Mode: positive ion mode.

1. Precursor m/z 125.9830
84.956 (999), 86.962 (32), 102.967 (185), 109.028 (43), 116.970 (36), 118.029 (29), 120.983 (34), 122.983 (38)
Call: Reads as calcium adduct ion (CaC3H4NO2+). Confidence 0.89. Elutes at 10 s.

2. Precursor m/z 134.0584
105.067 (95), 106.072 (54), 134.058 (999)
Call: Tentative composition C8H8NO+. Possibly formed in the source. Elutes at 84 s.

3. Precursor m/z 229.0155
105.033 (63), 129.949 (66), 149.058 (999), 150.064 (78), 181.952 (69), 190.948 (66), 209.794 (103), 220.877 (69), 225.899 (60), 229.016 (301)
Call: Neutral losses: SO3 to 149.058. Tentative formulas, best first: C9H9O5S+ (score 0.26, explains 37%). Elutes at 126 s.

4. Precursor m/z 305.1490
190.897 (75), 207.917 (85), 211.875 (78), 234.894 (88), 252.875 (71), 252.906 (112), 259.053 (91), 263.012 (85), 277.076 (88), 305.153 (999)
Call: Tentative composition C16H22ClN4+. This scan alone may not settle the call. Elutes at 339 s.

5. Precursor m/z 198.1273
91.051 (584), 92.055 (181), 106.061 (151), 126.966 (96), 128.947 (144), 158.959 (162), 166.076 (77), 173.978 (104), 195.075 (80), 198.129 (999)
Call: Tentative composition C14H16N+. Much of the strong signal is not assigned to this ion. Elutes at 450 s.

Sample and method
Sample origin: Homo sapiens
Instrument: maXis
Material: urine
Clinical group: healthy
Title: DrugMetabolism
Accession: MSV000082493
